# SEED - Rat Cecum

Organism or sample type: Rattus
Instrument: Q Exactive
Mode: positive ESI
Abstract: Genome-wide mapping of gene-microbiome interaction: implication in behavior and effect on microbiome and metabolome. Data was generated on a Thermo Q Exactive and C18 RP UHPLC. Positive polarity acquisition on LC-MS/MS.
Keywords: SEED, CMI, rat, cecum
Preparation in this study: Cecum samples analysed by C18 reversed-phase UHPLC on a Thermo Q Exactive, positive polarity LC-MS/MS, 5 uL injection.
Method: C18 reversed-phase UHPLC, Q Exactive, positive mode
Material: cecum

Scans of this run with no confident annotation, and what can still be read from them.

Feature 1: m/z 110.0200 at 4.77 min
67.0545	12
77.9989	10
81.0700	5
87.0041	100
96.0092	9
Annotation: Probably not a sample metabolite as such: magnesium adduct ion, MgC2H4N3O+. A better scan would help confirm this.

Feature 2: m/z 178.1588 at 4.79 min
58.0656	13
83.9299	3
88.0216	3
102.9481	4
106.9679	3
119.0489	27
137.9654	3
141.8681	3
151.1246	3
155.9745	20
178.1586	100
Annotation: Tentative composition C12H20N+.

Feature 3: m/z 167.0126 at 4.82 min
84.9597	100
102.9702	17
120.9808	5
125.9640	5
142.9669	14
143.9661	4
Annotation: Likely inorganic or metal-containing ion.

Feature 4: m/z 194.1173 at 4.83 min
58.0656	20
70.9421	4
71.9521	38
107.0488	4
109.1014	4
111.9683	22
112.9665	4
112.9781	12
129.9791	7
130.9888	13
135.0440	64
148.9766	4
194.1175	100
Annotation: C11H16NO2+; most likely C11H16NO2 as [M]+. No structure assigned.

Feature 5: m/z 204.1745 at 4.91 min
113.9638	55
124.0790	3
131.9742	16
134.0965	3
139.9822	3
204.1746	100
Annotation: Ion formula C14H22N+; adduct and structure open. This ion alone may not settle the call.

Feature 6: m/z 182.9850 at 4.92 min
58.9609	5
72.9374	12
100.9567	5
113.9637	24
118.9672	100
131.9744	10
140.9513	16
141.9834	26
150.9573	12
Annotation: Likely inorganic or metal-containing ion.

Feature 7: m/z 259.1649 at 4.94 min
57.9573	8
69.0702	88	C5H9+
98.9037	8
101.0968	8	C6H13O+
111.1167	100	C8H15+
139.1124	17	C9H15O+
161.8214	8
171.1381	66	C10H19O2+ loss of C2H4N2O2
178.9260	7
225.1331	10
236.7559	8
Annotation: Tentative composition C12H23N2O4+.

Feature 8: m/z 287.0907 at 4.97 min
50.0752	4
66.0620	5
124.1196	5
147.0441	59	C9H7O2+
167.0336	96	C8H7O4+
240.9102	7
287.0909	100	precursor
Annotation: Likely Sakuranetin, COc1cc(O)c2c(c1)OC(c1ccc(O)cc1)CC2=O (C16H14O5, [M+H]+). Likely class: Flavonoids.
Candidates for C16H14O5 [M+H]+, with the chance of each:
Sakuranetin, COc1cc(O)c2c(c1)OC(c1ccc(O)cc1)CC2=O: 0.74
Helichrysetin, COc1cc(O)cc(O)c1C(=O)C=Cc1ccc(O)cc1: 0.04
other: 0.22

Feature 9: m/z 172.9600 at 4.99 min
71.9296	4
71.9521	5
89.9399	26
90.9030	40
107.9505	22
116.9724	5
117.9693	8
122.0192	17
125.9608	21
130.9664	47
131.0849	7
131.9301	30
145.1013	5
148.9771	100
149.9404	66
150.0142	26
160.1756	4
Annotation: Likely inorganic or metal-containing ion.

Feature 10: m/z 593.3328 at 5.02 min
124.0761	4	C7H10NO+
136.1121	20	C9H14N+
180.1019	100	C10H14NO2+
181.1041	6
299.1754	15	C18H23N2O2+
303.1705	9	C17H23N2O3+
347.1616	8
369.7340	4
501.8011	4
Annotation: Tentatively Urobilinogen, CCC1=C(C)C(Cc2[nH]c(Cc3[nH]c(CC4NC(=O)C(C)=C4CC)c(C)c3CCC(=O)O)c(CCC(=O)O)c2C)NC1=O (C33H44N4O6, [M+H]+). Likely class: Tetrapyrroles and derivatives.
Candidates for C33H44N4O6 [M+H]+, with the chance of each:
Urobilinogen, CCC1=C(C)C(Cc2[nH]c(Cc3[nH]c(CC4NC(=O)C(C)=C4CC)c(C)c3CCC(=O)O)c(CCC(=O)O)c2C)NC1=O: 0.59
CCC1=C(C)C(Cc2[nH]c(Cc3[nH]c(CC4NC(=O)C(CC)=C4C)c(C)c3CCC(=O)O)c(CCC(=O)O)c2C)NC1=O: 0.08
other: 0.33

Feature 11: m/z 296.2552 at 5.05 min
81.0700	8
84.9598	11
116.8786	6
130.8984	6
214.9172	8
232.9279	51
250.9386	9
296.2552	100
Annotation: Tentative composition C16H35NNaO2+. This ion alone may not settle the call.

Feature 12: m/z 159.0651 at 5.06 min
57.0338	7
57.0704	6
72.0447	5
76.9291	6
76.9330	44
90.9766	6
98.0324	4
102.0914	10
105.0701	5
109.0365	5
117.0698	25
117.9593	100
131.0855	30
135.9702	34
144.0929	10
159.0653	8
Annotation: Likely inorganic or metal-containing ion. A better scan would help confirm this.

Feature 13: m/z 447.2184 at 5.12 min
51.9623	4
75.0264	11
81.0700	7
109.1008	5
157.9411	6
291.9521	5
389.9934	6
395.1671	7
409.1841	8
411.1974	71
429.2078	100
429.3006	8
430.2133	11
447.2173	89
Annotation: Neutral losses: H2O to 429.2078, 2 H2O to 411.1974. By mass alone: 81.0700 C6H9+. Tentative formulas, best first: C19H36NaO10+ (score 0.45, explains 58%); C25H35O5S+ (score 0.38, explains 65%).

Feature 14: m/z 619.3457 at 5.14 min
148.0732	24	C7H11NNaO+
202.0836	98	C10H13NNaO2+
203.0869	7
315.1671	100
316.1709	10
327.1675	17	C17H24N2NaO3+
Annotation: Likely Stercobilinogen, CCC1C(=O)NC(Cc2[nH]c(Cc3[nH]c(CC4NC(=O)C(C)C4CC)c(C)c3CCC(=O)O)c(CCC(=O)O)c2C)C1C (C33H48N4O6, [M+Na]+).
Candidates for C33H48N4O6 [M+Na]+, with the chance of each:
Stercobilinogen, CCC1C(=O)NC(Cc2[nH]c(Cc3[nH]c(CC4NC(=O)C(C)C4CC)c(C)c3CCC(=O)O)c(CCC(=O)O)c2C)C1C: 0.77
other: 0.23

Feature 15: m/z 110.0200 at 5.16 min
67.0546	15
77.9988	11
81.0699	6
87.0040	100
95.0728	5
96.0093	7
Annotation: Probably not a sample metabolite as such: magnesium adduct ion, MgC2H4N3O+. A better scan would help confirm this.
